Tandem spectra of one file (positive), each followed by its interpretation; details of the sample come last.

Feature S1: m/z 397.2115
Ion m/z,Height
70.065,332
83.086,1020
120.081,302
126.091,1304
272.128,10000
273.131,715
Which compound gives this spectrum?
Best ion formula, uncertain: C23H29N2O4+. Estimated probability 0.67. Retention 3.3 min.
Peaks: m/z 83.086 C6H11+ | m/z 126.091 C7H12NO+ | m/z 272.128 C16H18NO3+ loss of C7H11NO

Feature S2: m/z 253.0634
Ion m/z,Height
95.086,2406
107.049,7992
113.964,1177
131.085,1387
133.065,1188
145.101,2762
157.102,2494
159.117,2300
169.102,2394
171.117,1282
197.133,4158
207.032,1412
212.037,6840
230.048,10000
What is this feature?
By mass alone: 169.102 C13H13+, 157.102 C12H13+, 145.101 C11H13+, 131.085 C10H11+, 107.049 C7H7O+, 95.086 C7H11+. No confident formula. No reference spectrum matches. Retention 3.6 min.

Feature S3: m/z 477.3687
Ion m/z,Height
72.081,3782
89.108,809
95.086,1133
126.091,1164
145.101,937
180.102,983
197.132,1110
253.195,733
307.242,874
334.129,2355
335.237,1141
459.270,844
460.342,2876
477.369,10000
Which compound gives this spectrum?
Best ion formula, uncertain: C28H49N2O4+. Estimated probability 0.84. Retention 3.8 min.
Peaks: m/z 72.081 C4H10N+ | m/z 89.108 C4H13N2+ | m/z 95.086 C7H11+ | m/z 126.091 C7H12NO+ | m/z 145.101 C11H13+ | m/z 180.102 C10H14NO2+ | m/z 197.132 C15H17+ | m/z 253.195 C19H25+ | m/z 460.342 C28H46NO4+ loss of NH3 | m/z 477.369 precursor

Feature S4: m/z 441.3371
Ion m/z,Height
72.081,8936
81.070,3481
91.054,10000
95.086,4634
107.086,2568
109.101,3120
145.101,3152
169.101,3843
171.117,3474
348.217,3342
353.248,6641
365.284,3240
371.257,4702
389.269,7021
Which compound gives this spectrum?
Best ion formula, uncertain: C29H45O3+. Estimated probability 0.53. Retention 4.4 min.
Peaks: m/z 81.070 C6H9+ | m/z 91.054 C7H7+ | m/z 95.086 C7H11+ | m/z 107.086 C8H11+ | m/z 109.101 C8H13+ | m/z 145.101 C11H13+ | m/z 169.101 C13H13+ | m/z 171.117 C13H15+ | m/z 353.248 C24H33O2+ loss of C5H12O | m/z 365.284 C26H37O+ loss of C3H8O2

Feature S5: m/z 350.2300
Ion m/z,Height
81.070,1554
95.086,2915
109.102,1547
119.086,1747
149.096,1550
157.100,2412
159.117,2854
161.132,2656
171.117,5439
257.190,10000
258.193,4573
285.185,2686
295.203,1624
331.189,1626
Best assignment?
By mass alone: 149.096 C10H13O+, 119.086 C9H11+, 109.102 C8H13+, 95.086 C7H11+, 81.070 C6H9+. No confident formula. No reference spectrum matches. Retention 4.4 min.

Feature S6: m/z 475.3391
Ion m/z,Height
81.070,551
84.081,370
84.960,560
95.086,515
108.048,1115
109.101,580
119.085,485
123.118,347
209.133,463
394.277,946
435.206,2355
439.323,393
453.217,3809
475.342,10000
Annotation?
By mass alone: 123.118 C9H15+, 119.085 C9H11+, 109.101 C8H13+, 95.086 C7H11+, 84.081 C5H10N+, 81.070 C6H9+. No confident formula. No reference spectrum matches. Retention 4.3 min.

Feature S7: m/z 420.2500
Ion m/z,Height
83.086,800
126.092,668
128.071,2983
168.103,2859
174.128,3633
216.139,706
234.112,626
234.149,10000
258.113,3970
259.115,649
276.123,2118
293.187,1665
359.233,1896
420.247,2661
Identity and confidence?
Best ion formula, uncertain: C22H34N3O5+. Estimated probability 0.76. Retention 3.6 min.
Peaks: m/z 83.086 C6H11+ | m/z 126.092 C7H12NO+ | m/z 128.071 C6H10NO2+ | m/z 168.103 C9H14NO2+ | m/z 174.128 C12H16N+ | m/z 216.139 C14H18NO+ | m/z 234.112 C13H16NO3+ loss of C9H18N2O2 | m/z 234.149 C14H20NO2+ loss of C8H14N2O3 | m/z 258.113 C15H16NO3+ loss of C7H18N2O2 | m/z 276.123 C15H18NO4+ loss of C7H16N2O | m/z 293.187 C16H25N2O3+ loss of C6H9NO2 | m/z 359.233 C21H31N2O3+ loss of CH3NO2 | m/z 420.247 precursor

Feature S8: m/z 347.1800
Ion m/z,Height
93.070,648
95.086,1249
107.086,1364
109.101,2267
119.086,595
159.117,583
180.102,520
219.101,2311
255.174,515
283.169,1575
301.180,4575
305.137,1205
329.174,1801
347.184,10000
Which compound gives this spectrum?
By mass alone: 159.117 C12H15+, 119.086 C9H11+, 109.101 C8H13+, 107.086 C8H11+, 95.086 C7H11+, 93.070 C7H9+. No confident formula. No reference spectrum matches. Retention 4.5 min.

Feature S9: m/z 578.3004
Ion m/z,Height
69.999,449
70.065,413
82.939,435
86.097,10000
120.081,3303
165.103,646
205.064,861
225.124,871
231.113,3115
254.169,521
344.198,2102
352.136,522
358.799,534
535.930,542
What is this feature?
Best ion formula, uncertain: C28H44N5O6S+. Estimated probability 0.65. Retention 3.4 min.
Peaks: m/z 70.065 C4H8N+ | m/z 86.097 C5H12N+ | m/z 120.081 C8H10N+ | m/z 165.103 C9H13N2O+ | m/z 225.124 C11H17N2O3+ | m/z 231.113 C13H15N2O2+ | m/z 254.169 C13H24N3S+

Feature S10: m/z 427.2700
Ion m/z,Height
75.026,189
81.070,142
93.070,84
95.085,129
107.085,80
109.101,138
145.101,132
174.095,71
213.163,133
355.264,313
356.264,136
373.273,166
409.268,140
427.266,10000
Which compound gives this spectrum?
By mass alone: 145.101 C11H13+, 109.101 C8H13+, 107.085 C8H11+, 95.085 C7H11+, 93.070 C7H9+, 81.070 C6H9+. No confident formula. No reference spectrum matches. Retention 4.3 min.

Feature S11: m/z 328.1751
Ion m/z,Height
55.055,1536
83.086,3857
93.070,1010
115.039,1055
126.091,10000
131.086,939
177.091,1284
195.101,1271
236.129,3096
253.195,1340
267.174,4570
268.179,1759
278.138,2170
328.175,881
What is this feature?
Best ion formula, uncertain: C16H26NO6+. Estimated probability 0.53. Retention 3.8 min.
Peaks: m/z 55.055 C4H7+ | m/z 83.086 C6H11+ | m/z 93.070 C7H9+ | m/z 115.039 C5H7O3+ | m/z 126.091 C7H12NO+ | m/z 131.086 C10H11+ loss of C6H15NO6 | m/z 177.091 C11H13O2+ loss of C5H13NO4 | m/z 236.129 C13H18NO3+ loss of C3H8O3 | m/z 278.138 C15H20NO4+ loss of CH6O2 | m/z 328.175 precursor

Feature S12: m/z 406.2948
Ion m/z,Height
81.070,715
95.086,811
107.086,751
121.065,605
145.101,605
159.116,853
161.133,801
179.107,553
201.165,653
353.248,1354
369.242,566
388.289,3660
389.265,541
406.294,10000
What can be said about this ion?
Best ion formula, uncertain: C24H40NO4+. Estimated probability 0.75. Retention 3.8 min.
Peaks: m/z 81.070 C6H9+ | m/z 95.086 C7H11+ | m/z 107.086 C8H11+ | m/z 121.065 C8H9O+ | m/z 145.101 C11H13+ | m/z 159.116 C12H15+ | m/z 161.133 C12H17+ | m/z 179.107 C11H15O2+ | m/z 201.165 C15H21+ | m/z 353.248 C24H33O2+ loss of 2 H2O + NH3 | m/z 406.294 precursor

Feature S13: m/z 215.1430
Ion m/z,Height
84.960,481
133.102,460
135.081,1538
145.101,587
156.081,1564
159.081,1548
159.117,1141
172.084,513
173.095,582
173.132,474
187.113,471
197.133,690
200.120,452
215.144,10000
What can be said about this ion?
Ion formula C15H19O+; adduct and structure open. Estimated probability 1.00. Retention 4.4 min.
Peaks: m/z 133.102 C10H13+ loss of C5H6O | m/z 135.081 C9H11O+ loss of C6H8 | m/z 145.101 C11H13+ loss of C4H6O | m/z 159.081 C11H11O+ loss of C4H8 | m/z 159.117 C12H15+ loss of C3H4O | m/z 173.132 C13H17+ loss of C2H2O | m/z 187.113 C13H15O+ loss of C2H4 | m/z 197.133 C15H17+ loss of H2O | m/z 200.120 C14H16O+• | m/z 215.144 precursor

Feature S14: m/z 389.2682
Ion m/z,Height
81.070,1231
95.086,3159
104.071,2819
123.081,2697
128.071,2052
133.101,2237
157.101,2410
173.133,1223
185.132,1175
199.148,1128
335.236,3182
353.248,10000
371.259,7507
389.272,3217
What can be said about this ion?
[M+H-2H2O]+ of C24H40O6; probably CC(CCC(=O)O)C1CCC2C3C(O)C(O)C4CC(O)CCC4(C)C3CC(O)C12C or a near isomer. Class: Steroids and steroid derivatives. Estimated probability 0.81. Retention 3.6 min.
Possible structures (probability): 3beta,7alpha,12alpha-Trihydroxychol-5-en-24-oic Acid, CC(CCC(=O)O)C1CCC2C3C(O)C=C4CC(O)CCC4(C)C3CC(O)C12C as [M+H-H2O]+ 0.11 | CC(CCC(=O)O)C1CCC2C3C(O)C(O)C4CC(O)CCC4(C)C3CC(O)C12C as [M+H-2H2O]+ 0.05 | CC(CCC(=O)O)C1CCC2C3C(=O)C(O)C4CC(O)CCC4(C)C3CCC12C as [M+H-H2O]+ 0.04 | something else 0.80
Peaks: m/z 81.070 C6H9+ | m/z 95.086 C7H11+ | m/z 123.081 C8H11O+ | m/z 133.101 C10H13+ | m/z 157.101 C12H13+ | m/z 173.133 C13H17+ | m/z 185.132 C14H17+ | m/z 199.148 C15H19+ loss of C9H18O4 | m/z 335.236 C24H31O+ loss of 3 H2O | m/z 353.248 C24H33O2+ loss of 2 H2O | m/z 371.259 C24H35O3+ loss of H2O | m/z 389.272 precursor

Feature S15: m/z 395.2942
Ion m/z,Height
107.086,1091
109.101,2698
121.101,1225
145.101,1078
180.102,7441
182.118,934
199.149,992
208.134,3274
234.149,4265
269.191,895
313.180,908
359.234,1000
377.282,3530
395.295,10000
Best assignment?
Best ion formula, uncertain: C27H39O2+. Retention 3.8 min.

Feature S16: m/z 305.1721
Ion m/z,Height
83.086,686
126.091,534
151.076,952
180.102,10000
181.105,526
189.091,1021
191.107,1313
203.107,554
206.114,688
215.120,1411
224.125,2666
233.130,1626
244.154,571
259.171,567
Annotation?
Best ion formula, uncertain: C18H25O4+. Some main peaks are unassigned, so the spectrum may be mixed. Retention 4.5 min.

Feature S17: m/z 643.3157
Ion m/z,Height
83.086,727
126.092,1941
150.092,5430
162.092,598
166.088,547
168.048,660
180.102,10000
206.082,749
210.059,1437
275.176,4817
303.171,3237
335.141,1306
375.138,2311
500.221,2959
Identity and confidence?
Likely formula C33H46N4O7S ([M+H]+, ion C33H47N4O7S+). Class: Tetrapyrroles and derivatives. Estimated probability 0.87. Retention 4.5 min.
Peaks: m/z 83.086 C6H11+ | m/z 126.092 C7H12NO+ | m/z 150.092 C9H12NO+ | m/z 162.092 C10H12NO+ | m/z 168.048 C8H10NOS+ | m/z 180.102 C10H14NO2+ | m/z 206.082 C11H12NO3+ | m/z 210.059 C10H12NO2S+ | m/z 275.176 C16H23N2O2+ | m/z 303.171 C17H23N2O3+ | m/z 375.138 C19H23N2O4S+ | m/z 500.221 C26H34N3O5S+ loss of C7H13NO2

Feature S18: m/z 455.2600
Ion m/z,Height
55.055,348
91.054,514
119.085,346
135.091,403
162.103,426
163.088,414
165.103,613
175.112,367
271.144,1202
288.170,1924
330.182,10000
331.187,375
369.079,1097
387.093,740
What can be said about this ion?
By mass alone: 165.103 C9H13N2O+, 91.054 C7H7+. No confident formula. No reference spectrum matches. Retention 3.6 min.

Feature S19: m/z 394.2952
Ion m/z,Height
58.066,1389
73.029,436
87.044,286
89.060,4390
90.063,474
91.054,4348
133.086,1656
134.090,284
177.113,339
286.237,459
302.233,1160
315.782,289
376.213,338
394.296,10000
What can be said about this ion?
By mass alone: 133.086 C6H13O3+, 91.054 C7H7+, 89.060 C4H9O2+, 87.044 C4H7O2+, 73.029 C3H5O2+, 58.066 C3H8N+. Possible markers: 133.086 (polyethylene glycol unit), 91.054 (benzyl or tropylium), 89.060 (polyethylene glycol unit). No confident formula. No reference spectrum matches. Retention 3.3 min.

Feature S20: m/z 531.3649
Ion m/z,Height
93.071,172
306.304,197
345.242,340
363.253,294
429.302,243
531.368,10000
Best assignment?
Best ion formula, uncertain: C30H52NaO6+. Estimated probability 0.88. Retention 4.5 min.
Possible structures for C30H52O6 [M+Na]+ (probability): CCCCCC(C=CC1C(O)CC(OC2CCCCO2)C1CCCCCCC=O)OC1CCCCO1 0.07 | CC(=CCCC(C)(O)C1CCC(C2(C)CCC(C3(C)CCC(C(C)(C)O)O3)O2)O1)CCC1OC1(C)C 0.05 | CCCCCC(C=CC1C(OC2CCCCO2)CC(=O)C1CCCCCCCO)OC1CCCCO1 0.03 | something else 0.85
Peaks: m/z 93.071 C7H9+ | m/z 429.302 C27H41O4+ loss of C3H11NaO2 | m/z 531.368 precursor

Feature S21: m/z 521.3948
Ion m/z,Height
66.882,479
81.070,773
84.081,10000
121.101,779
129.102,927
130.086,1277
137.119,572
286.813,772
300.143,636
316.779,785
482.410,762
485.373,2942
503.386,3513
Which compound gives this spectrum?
[M+H]+ of C30H52N2O5; probably CC(CCC(=O)NCCCCC(N)C(=O)O)C1CCC2C3CCC4CC(O)CCC4(C)C3CC(O)C12C or a near isomer. Estimated probability 0.86. Retention 4.1 min.
Possible structures for C30H52N2O5 [M+H]+ (probability): Lys-CDCA, CC(CCC(=O)NC(CCCCN)C(=O)O)C1CCC2C3C(O)CC4CC(O)CCC4(C)C3CCC12C 0.05 | CC(CCC(=O)NCCCCC(N)C(=O)O)C1CCC2C3C(O)CC4CC(O)CCC4(C)C3CCC12C (in silico) 0.04 | CC(CCC(=O)NCCCCC(N)C(=O)O)C1CCC2C3CCC4CC(O)CCC4(C)C3CC(O)C12C 0.04 | CC(CCC(=O)NCCCCC(N)C(=O)O)C1CCC2C3CC(O)C4CC(O)CCC4(C)C3CCC12C (in silico) 0.04 | something else 0.83
Peaks: m/z 81.070 C6H9+ | m/z 84.081 C5H10N+ | m/z 121.101 C9H13+ | m/z 129.102 C6H13N2O+ | m/z 130.086 C6H12NO2+ | m/z 485.373 C30H49N2O3+ loss of 2 H2O | m/z 503.386 C30H51N2O4+ loss of H2O

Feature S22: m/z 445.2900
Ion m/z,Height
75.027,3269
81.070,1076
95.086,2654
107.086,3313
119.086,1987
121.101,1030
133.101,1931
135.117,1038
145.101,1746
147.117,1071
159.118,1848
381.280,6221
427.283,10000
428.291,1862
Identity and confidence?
By mass alone: 159.118 C12H15+, 147.117 C11H15+, 145.101 C11H13+, 135.117 C10H15+, 133.101 C10H13+, 121.101 C9H13+, 119.086 C9H11+, 107.086 C8H11+, 95.086 C7H11+, 81.070 C6H9+. No confident formula. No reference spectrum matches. Retention 4.5 min.

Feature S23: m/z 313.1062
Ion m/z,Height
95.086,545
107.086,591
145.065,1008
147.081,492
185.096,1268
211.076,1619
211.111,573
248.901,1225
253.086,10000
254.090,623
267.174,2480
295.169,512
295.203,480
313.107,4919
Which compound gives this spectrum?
Mass differences fit C2H4O2 to 253.086. By mass alone: 107.086 C8H11+, 95.086 C7H11+. Ranked ion formulas (unconfirmed): C18H17O5+ 0.40. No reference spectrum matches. Retention 3.9 min.

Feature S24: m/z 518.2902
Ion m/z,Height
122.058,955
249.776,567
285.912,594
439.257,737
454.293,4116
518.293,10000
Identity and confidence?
Best ion formula, uncertain: C27H45NNaO5S+. Estimated probability 0.68. Retention 3.6 min.
Peaks: m/z 122.058 C5H9NNaO+ | m/z 454.293 C26H41NNaO4+ loss of CH4OS | m/z 518.293 precursor

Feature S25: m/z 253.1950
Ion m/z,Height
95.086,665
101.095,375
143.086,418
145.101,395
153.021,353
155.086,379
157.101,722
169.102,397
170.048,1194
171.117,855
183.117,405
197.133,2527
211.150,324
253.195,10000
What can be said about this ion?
Best ion formula, uncertain: C19H25+. Estimated probability 0.83. Retention 3.9 min.
Peaks: m/z 95.086 C7H11+ loss of C12H14 | m/z 143.086 C11H11+ loss of C8H14 | m/z 145.101 C11H13+ loss of C8H12 | m/z 155.086 C12H11+ loss of C7H14 | m/z 157.101 C12H13+ loss of C7H12 | m/z 169.102 C13H13+ loss of C6H12 | m/z 171.117 C13H15+ loss of C6H10 | m/z 183.117 C14H15+ loss of C5H10 | m/z 197.133 C15H17+ loss of C4H8 | m/z 253.195 precursor

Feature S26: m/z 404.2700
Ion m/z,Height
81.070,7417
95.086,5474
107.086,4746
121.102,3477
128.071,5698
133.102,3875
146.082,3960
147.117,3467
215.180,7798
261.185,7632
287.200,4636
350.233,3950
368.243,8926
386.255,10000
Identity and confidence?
By mass alone: 147.117 C11H15+, 146.082 C6H12NO3+, 133.102 C10H13+, 128.071 C6H10NO2+, 121.102 C9H13+, 107.086 C8H11+, 95.086 C7H11+, 81.070 C6H9+. No confident formula. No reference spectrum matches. Retention 4.3 min.

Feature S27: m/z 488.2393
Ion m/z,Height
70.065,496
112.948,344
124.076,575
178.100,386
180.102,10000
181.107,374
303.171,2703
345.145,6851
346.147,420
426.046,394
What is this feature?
Ranked ion formulas (unconfirmed): C25H34N3O7+ 0.45. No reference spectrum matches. Retention 3.6 min.

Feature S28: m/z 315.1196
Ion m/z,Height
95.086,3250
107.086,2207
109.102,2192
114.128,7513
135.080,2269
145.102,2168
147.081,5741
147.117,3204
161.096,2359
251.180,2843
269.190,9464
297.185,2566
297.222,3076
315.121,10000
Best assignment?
By mass alone: 147.117 C11H15+, 145.102 C11H13+, 114.128 C7H16N+, 109.102 C8H13+, 107.086 C8H11+, 95.086 C7H11+. No confident formula. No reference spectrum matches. Retention 4.5 min.

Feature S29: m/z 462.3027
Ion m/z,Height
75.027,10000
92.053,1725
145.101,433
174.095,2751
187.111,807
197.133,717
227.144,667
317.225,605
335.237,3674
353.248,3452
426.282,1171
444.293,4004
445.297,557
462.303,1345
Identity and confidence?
Best ion formula, uncertain: C27H44NO3S+. Another ion of the same compound would help confirm this. Estimated probability 0.71. Retention 4.4 min.
Peaks: m/z 75.027 C3H7S+ | m/z 92.053 C3H10NS+ | m/z 145.101 C11H13+ | m/z 174.095 C8H16NOS+ | m/z 187.111 C13H15O+ | m/z 197.133 C15H17+ | m/z 227.144 C16H19O+ | m/z 317.225 C24H29+ loss of C3H15NO3S | m/z 335.237 C24H31O+ loss of C3H13NO2S | m/z 353.248 C24H33O2+ loss of C3H11NOS | m/z 426.282 C27H40NOS+ loss of 2 H2O | m/z 444.293 C27H42NO2S+ loss of H2O | m/z 462.303 precursor

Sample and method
Source: Rattus norvegicus
Mass spectrometer: Q Exactive
Preparation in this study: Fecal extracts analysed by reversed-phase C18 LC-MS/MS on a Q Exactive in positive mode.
Treatment: prebiotic diet
Material: feces
Setting: chronic disruption of rhythms
Project: ONR Primary - Rat - fecal
Tags: ONR, Stool, metabolomics, sleep, GNPS
Repository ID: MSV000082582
